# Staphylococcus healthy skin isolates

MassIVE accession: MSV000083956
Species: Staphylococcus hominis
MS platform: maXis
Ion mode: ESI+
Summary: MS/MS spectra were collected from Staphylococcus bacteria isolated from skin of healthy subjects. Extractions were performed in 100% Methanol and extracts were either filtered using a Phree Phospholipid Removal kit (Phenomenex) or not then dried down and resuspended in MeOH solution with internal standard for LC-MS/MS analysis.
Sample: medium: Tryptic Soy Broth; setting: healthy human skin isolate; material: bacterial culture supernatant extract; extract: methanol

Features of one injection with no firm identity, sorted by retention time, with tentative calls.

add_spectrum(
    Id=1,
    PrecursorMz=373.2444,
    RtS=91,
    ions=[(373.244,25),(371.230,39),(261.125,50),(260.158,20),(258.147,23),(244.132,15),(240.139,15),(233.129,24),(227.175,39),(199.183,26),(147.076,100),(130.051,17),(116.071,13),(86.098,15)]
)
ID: Fragments with one fitting formula: 116.071 C5H10NO2+, 86.098 C5H12N+.

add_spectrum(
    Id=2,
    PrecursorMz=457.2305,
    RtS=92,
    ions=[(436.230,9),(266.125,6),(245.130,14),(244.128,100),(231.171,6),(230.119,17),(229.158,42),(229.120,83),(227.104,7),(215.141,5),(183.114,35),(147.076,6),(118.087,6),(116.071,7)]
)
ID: Possibly a dimer of the ion at 229.120. Fragments with one fitting formula: 118.087 C5H12NO2+, 116.071 C5H10NO2+.

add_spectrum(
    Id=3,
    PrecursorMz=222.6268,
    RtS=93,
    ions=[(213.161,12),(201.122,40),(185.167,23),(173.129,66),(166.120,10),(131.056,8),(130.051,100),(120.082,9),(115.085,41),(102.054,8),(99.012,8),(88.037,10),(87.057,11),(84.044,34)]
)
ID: No annotation.

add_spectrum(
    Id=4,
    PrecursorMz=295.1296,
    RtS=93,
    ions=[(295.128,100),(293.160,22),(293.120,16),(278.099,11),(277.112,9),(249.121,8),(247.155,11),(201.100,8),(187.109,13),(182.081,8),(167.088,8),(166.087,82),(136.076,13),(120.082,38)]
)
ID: [M+H]+ of C14H18N2O5; best candidate, uncertain: Glutamylphenylalanine, NC(CCC(=O)NC(Cc1ccccc1)C(=O)O)C(=O)O. (p = 0.58).
Fragment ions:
- 295.128 C14H19N2O5+ precursor
- 278.099 C14H16NO5+ loss of NH3
- 249.121 C13H17N2O3+ loss of CH2O2
- 187.109 C8H15N2O3+ loss of C6H4O2
- 182.081 C9H12NO3+ loss of C5H7NO2
- 166.087 C9H12NO2+ loss of C5H7NO3
- 136.076 C8H10NO+ loss of C6H9NO4
- 120.082 C8H10N+ loss of C6H9NO5
Possible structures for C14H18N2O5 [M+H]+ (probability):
- Glutamylphenylalanine, NC(CCC(=O)NC(Cc1ccccc1)C(=O)O)C(=O)O, p=0.58
- CC(=O)NC(CO)C(=O)NC(Cc1ccccc1)C(=O)O, p=0.06
- none of these, p=0.36

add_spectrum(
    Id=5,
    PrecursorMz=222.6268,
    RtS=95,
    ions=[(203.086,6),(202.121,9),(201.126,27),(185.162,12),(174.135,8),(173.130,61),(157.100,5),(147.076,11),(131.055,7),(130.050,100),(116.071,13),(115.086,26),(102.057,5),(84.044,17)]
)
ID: No confident match or formula.

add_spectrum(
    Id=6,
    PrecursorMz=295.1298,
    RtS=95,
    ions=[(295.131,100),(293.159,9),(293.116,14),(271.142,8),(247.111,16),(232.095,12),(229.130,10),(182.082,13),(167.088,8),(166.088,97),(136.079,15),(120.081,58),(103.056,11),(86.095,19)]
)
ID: [M+H]+ of C14H18N2O5; best candidate, uncertain: Glutamylphenylalanine, NC(CCC(=O)NC(Cc1ccccc1)C(=O)O)C(=O)O. Likely class: Carboxylic acids and derivatives. (p = 0.58).
Fragment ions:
- 295.131 C14H19N2O5+ precursor
- 232.095 C13H14NO3+ loss of CH5NO2
- 182.082 C9H12NO3+ loss of C5H7NO2
- 166.088 C9H12NO2+ loss of C5H7NO3
- 120.081 C8H10N+ loss of C6H9NO5
- 103.056 C8H7+ loss of C6H12N2O5
- 86.095 C5H12N+
Possible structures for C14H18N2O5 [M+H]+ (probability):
- Glutamylphenylalanine, NC(CCC(=O)NC(Cc1ccccc1)C(=O)O)C(=O)O, p=0.58
- none of these, p=0.42

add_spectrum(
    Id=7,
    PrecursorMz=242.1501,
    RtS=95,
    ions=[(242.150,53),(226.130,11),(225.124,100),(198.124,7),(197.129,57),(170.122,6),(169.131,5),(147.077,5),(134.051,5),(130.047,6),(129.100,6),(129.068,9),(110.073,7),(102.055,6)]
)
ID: [M+H]+ of C11H19N3O3; a weak lead is CC(C)CC1NC(=O)C(CCC(N)=O)NC1=O or something close to it. Likely class: Carboxylic acids and derivatives. (p = 0.66).
Fragment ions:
- 242.150 C11H20N3O3+ precursor
- 225.124 C11H17N2O3+ loss of NH3
- 198.124 C9H16N3O2+ loss of C2H4O
- 197.129 C10H17N2O2+ loss of CH3NO
- 147.077 C5H11N2O3+ loss of C6H9N
- 129.100 C6H13N2O+ loss of C5H7NO2
- 129.068 C5H9N2O2+ loss of C6H11NO
- 102.055 C4H8NO2+ loss of C7H12N2O
Possible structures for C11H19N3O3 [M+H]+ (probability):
- CC(C)CC1NC(=O)C(CCC(N)=O)NC1=O, p=0.66
- none of these, p=0.34

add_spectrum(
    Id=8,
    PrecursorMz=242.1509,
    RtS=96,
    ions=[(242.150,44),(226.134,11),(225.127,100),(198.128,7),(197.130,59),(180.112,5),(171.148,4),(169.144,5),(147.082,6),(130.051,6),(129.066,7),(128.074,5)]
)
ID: Ion formula probably C11H20N3O3+. This scan alone may not settle the call.

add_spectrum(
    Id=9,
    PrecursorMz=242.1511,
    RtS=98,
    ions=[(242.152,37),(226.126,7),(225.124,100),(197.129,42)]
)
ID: Likely CC(C)CC1NC(=O)C(CCC(N)=O)NC1=O or a close isomer (C11H19N3O3, [M+H]+). Likely class: Carboxylic acids and derivatives. (p = 0.71).
Fragment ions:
- 242.152 C11H20N3O3+ precursor
- 225.124 C11H17N2O3+ loss of NH3
- 197.129 C10H17N2O2+ loss of CH3NO
Possible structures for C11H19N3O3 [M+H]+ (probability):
- CC(C)CC1NC(=O)C(CCC(N)=O)NC1=O, p=0.71
- none of these, p=0.29

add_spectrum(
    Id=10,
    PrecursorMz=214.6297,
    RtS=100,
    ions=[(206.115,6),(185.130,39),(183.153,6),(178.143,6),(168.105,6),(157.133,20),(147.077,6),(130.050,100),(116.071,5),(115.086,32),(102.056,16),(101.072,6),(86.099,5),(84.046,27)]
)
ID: Not annotated.

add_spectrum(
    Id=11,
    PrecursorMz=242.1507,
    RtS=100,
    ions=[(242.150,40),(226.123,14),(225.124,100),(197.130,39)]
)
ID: Likely CC(C)CC1NC(=O)C(CCC(N)=O)NC1=O or a close isomer (C11H19N3O3, [M+H]+). (p = 0.71).
Fragment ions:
- 242.150 C11H20N3O3+ precursor
- 225.124 C11H17N2O3+ loss of NH3
- 197.130 C10H17N2O2+ loss of CH3NO
Possible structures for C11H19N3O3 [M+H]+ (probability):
- CC(C)CC1NC(=O)C(CCC(N)=O)NC1=O, p=0.71
- none of these, p=0.29

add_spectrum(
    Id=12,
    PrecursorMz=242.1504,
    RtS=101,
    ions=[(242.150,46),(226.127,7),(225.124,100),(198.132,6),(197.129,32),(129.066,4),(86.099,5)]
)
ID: Likely CC(C)CC1NC(=O)C(CCC(N)=O)NC1=O or a close isomer (C11H19N3O3, [M+H]+). (p = 0.72).
Fragment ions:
- 242.150 C11H20N3O3+ precursor
- 225.124 C11H17N2O3+ loss of NH3
- 197.129 C10H17N2O2+ loss of CH3NO
- 129.066 C5H9N2O2+ loss of C6H11NO
Possible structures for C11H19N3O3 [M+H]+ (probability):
- CC(C)CC1NC(=O)C(CCC(N)=O)NC1=O, p=0.72
- none of these, p=0.28

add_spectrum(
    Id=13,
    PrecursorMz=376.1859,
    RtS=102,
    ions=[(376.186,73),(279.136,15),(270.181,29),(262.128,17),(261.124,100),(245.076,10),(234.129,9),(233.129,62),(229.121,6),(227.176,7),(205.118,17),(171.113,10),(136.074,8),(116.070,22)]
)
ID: [M+H]+ of C19H25N3O5; a weak lead is Pro-Tyr-Pro, O=C(NC(Cc1ccc(O)cc1)C(=O)N1CCCC1C(=O)O)C1CCCN1 or something close to it. (p = 0.70).
Fragment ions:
- 376.186 C19H26N3O5+ precursor
- 279.136 C14H19N2O4+ loss of C5H7NO
- 261.124 C14H17N2O3+ loss of C5H9NO2
- 234.129 C17H16N+ loss of C2H10N2O5
- 233.129 C13H17N2O2+ loss of C6H9NO3
- 229.121 C15H17O2+ loss of C4H9N3O3
- 205.118 C8H17N2O4+ loss of C11H9NO
- 171.113 C8H15N2O2+
- 116.070 C5H10NO2+
Possible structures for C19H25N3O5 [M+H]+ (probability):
- Pro-Tyr-Pro, O=C(NC(Cc1ccc(O)cc1)C(=O)N1CCCC1C(=O)O)C1CCCN1, p=0.70
- none of these, p=0.30

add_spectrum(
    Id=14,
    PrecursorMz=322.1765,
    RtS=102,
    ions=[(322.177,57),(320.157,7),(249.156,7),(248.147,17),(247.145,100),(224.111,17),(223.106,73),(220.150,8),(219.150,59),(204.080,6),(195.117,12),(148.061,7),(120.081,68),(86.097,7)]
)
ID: Likely Val-Phe-Gly, CC(C)C(N)C(=O)NC(Cc1ccccc1)C(=O)NCC(=O)O or a close isomer (C16H23N3O4, [M+H]+). Likely class: Polypeptides. (p = 0.75).
Fragment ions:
- 322.177 C16H24N3O4+ precursor
- 247.145 C14H19N2O2+ loss of C2H5NO2
- 223.106 C11H15N2O3+ loss of C5H9NO
- 219.150 C13H19N2O+ loss of C3H5NO3
- 204.080 C15H10N+ loss of CH14N2O4
- 195.117 C15H15+ loss of CH9N3O4
- 148.061 C5H10NO4+ loss of C11H14N2
- 120.081 C8H10N+
- 86.097 C5H12N+
Possible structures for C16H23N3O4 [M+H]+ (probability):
- Val-Phe-Gly, CC(C)C(N)C(=O)NC(Cc1ccccc1)C(=O)NCC(=O)O, p=0.75
- none of these, p=0.25

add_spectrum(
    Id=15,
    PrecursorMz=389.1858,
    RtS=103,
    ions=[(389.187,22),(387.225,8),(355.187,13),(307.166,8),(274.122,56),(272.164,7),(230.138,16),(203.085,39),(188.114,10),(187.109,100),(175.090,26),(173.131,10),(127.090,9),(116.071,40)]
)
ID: Likely formula C16H28N4O5S ([M+H]+, ion C16H29N4O5S+). Likely class: Polypeptides. (p = 0.79).
Fragment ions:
- 389.187 C16H29N4O5S+ precursor
- 274.122 C11H20N3O3S+ loss of C5H9NO2
- 230.138 C11H20NO4+ loss of C5H9N3OS
- 187.109 C8H15N2O3+
- 175.090 C7H15N2OS+
- 173.131 C13H17+
- 116.071 C5H10NO2+
Possible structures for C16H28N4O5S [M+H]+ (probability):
- CSCCC(NC(=O)C(C)N)C(=O)NC(C)C(=O)N1CCCC1C(=O)O (in silico), p=0.08
- CSCCC(N)C(=O)NC(C)C(=O)NC(C)C(=O)N1CCCC1C(=O)O (in silico), p=0.03
- none of these, p=0.89

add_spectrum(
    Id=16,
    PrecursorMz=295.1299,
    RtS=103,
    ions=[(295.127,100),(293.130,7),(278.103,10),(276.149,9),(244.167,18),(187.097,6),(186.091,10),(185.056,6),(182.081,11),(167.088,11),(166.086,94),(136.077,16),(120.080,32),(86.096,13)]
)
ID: [M+H]+ of C14H18N2O5; best candidate, uncertain: Glutamylphenylalanine, NC(CCC(=O)NC(Cc1ccccc1)C(=O)O)C(=O)O. Likely class: Carboxylic acids and derivatives. (p = 0.58).
Fragment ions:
- 295.127 C14H19N2O5+ precursor
- 278.103 C14H16NO5+ loss of NH3
- 187.097 C9H15O4+ loss of C5H4N2O
- 186.091 C12H12NO+ loss of C2H7NO4
- 185.056 C7H9N2O4+ loss of C7H10O
- 182.081 C9H12NO3+ loss of C5H7NO2
- 166.086 C9H12NO2+ loss of C5H7NO3
- 136.077 C8H10NO+ loss of C6H9NO4
- 120.080 C8H10N+ loss of C6H9NO5
- 86.096 C5H12N+
Possible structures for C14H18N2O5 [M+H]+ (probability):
- Glutamylphenylalanine, NC(CCC(=O)NC(Cc1ccccc1)C(=O)O)C(=O)O, p=0.58
- 4-amino-4-[(1-carboxy-2-phenylethyl)carbamoyl]butanoic acid, NC(CCC(=O)O)C(=O)NC(Cc1ccccc1)C(=O)O, p=0.04
- none of these, p=0.38

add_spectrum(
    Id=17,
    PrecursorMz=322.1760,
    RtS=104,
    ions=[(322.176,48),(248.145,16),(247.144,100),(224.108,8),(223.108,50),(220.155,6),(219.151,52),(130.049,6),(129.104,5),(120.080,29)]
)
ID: Likely Val-Phe-Gly, CC(C)C(N)C(=O)NC(Cc1ccccc1)C(=O)NCC(=O)O or a close isomer (C16H23N3O4, [M+H]+). Likely class: Polypeptides. (p = 0.75).
Fragment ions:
- 322.176 C16H24N3O4+ precursor
- 247.144 C14H19N2O2+ loss of C2H5NO2
- 223.108 C11H15N2O3+ loss of C5H9NO
- 219.151 C13H19N2O+ loss of C3H5NO3
- 130.049 C5H8NO3+ loss of C11H16N2O
- 129.104 C6H13N2O+ loss of C10H11NO3
- 120.080 C8H10N+
Possible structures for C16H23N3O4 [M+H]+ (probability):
- Val-Phe-Gly, CC(C)C(N)C(=O)NC(Cc1ccccc1)C(=O)NCC(=O)O, p=0.75
- none of these, p=0.25

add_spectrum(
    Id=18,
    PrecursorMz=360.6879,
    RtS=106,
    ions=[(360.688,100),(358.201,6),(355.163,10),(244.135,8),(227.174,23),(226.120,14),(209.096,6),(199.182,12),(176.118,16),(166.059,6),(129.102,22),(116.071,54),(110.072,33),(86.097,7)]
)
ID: Fragments with one fitting formula: 116.071 C5H10NO2+, 86.097 C5H12N+.

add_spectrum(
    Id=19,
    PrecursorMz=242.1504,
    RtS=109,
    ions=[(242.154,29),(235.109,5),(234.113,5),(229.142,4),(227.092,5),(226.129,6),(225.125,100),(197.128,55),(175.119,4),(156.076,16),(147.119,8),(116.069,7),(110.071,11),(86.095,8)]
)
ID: [M+H]+ of C11H19N3O3; a weak lead is CC(C)CC1NC(=O)C(CCC(N)=O)NC1=O or something close to it. Likely class: Carboxylic acids and derivatives. (p = 0.65).
Fragment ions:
- 225.125 C11H17N2O3+ loss of NH3
- 197.128 C10H17N2O2+ loss of CH3NO
- 156.076 C6H10N3O2+ loss of C5H10O
- 116.069 C5H10NO2+ loss of C6H10N2O
- 110.071 C5H8N3+ loss of C6H12O3
- 86.095 C5H12N+ loss of C6H8N2O3
Possible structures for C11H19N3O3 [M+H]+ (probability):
- CC(C)CC1NC(=O)C(CCC(N)=O)NC1=O, p=0.65
- none of these, p=0.35

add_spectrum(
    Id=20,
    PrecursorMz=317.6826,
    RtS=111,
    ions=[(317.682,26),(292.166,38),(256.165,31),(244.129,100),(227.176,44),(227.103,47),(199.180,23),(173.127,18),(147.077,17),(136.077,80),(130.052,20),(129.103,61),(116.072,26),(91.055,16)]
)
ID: Fragments with one fitting formula: 116.072 C5H10NO2+.

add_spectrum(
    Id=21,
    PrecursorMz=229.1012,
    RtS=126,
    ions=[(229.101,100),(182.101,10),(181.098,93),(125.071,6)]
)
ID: [M+H]+ of C10H16N2O2S; a weak lead is cyclo(methionylpropyl), CSCCC1NC(=O)C2CCCN2C1=O or something close to it. Likely class: Carboxylic acids and derivatives. (p = 0.61).
Fragment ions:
- 229.101 C10H17N2O2S+ precursor
- 181.098 C9H13N2O2+ loss of CH4S
- 125.071 C6H9N2O+ loss of C4H8OS
Possible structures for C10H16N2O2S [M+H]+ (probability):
- cyclo(methionylpropyl), CSCCC1NC(=O)C2CCCN2C1=O, p=0.61
- none of these, p=0.39

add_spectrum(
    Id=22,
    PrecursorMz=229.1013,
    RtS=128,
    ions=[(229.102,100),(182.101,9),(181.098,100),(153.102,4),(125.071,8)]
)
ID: [M+H]+ of C10H16N2O2S; a weak lead is cyclo(methionylpropyl), CSCCC1NC(=O)C2CCCN2C1=O or something close to it. (p = 0.59).
Fragment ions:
- 229.102 C10H17N2O2S+ precursor
- 181.098 C9H13N2O2+ loss of CH4S
- 153.102 C8H13N2O+ loss of C2H4OS
- 125.071 C6H9N2O+ loss of C4H8OS
Possible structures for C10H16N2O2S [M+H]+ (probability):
- cyclo(methionylpropyl), CSCCC1NC(=O)C2CCCN2C1=O, p=0.59
- none of these, p=0.41

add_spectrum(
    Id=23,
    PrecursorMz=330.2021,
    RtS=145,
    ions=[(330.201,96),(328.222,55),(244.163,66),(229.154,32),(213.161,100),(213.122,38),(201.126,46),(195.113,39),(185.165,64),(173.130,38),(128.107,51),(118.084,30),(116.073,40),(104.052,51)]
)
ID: Ion formula probably C15H28N3O5+. This scan alone may not settle the call. (p = 0.76).
Fragment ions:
- 330.201 C15H28N3O5+ precursor
- 244.163 C11H22N3O3+ loss of C4H6O2
- 229.154 C11H21N2O3+ loss of C4H7NO2
- 213.161 C11H21N2O2+ loss of C4H7NO3
- 213.122 C10H17N2O3+ loss of C5H11NO2
- 201.126 C14H17O+ loss of CH11N3O4
- 195.113 C10H15N2O2+ loss of C5H13NO3
- 185.165 C10H21N2O+ loss of C5H7NO4
- 173.130 C8H17N2O2+ loss of C7H11NO3
- 128.107 C7H14NO+

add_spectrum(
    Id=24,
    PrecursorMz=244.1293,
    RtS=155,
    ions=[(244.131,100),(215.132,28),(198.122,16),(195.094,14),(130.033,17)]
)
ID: Ion formula probably C10H18N3O4+. This scan alone may not settle the call.

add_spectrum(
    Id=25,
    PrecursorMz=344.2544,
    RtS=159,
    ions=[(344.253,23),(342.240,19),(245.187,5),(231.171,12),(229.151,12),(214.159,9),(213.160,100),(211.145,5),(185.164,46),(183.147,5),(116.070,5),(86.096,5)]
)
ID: [M+H]+ of C17H33N3O4; a weak lead is Ile-Val-Leu, CCC(C)C(N)C(=O)NC(C(=O)NC(CC(C)C)C(=O)O)C(C)C or something close to it. Likely class: Polypeptides. (p = 0.51).
Fragment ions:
- 344.253 C17H34N3O4+ precursor
- 245.187 C12H25N2O3+ loss of C5H9NO
- 214.159 C15H20N+ loss of C2H14N2O4
- 213.160 C11H21N2O2+ loss of C6H13NO2
- 185.164 C10H21N2O+ loss of C7H13NO3
- 116.070 C5H10NO2+
- 86.096 C5H12N+

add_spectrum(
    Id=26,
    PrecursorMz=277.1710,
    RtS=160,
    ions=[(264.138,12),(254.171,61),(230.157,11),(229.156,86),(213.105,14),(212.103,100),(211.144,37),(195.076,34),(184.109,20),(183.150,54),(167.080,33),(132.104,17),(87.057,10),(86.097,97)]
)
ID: Fragments with one fitting formula: 87.057 C3H7N2O+, 86.097 C5H12N+. Commonly read as 86.097 (leucine or isoleucine immonium), though other structures fit.

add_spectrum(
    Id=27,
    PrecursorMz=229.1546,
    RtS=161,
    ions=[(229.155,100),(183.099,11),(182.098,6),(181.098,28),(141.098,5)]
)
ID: Likely formula C11H20N2O3 ([M+H]+, ion C11H21N2O3+). Likely class: Carboxylic acids and derivatives. This scan alone may not settle the call. (p = 0.87).
Fragment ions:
- 229.155 C11H21N2O3+ precursor
- 181.098 C9H13N2O2+ loss of C2H8O

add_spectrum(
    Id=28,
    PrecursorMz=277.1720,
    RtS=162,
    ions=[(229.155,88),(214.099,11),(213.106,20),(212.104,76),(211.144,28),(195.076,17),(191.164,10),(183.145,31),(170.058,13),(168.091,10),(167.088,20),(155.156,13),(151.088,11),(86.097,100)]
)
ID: Fragments with one fitting formula: 86.097 C5H12N+. Commonly read as 86.097 (leucine or isoleucine immonium), though other structures fit.

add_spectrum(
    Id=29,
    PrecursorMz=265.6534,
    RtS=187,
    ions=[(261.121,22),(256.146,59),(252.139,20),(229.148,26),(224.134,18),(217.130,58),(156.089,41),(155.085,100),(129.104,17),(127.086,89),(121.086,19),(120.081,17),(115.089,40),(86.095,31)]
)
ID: No annotation.
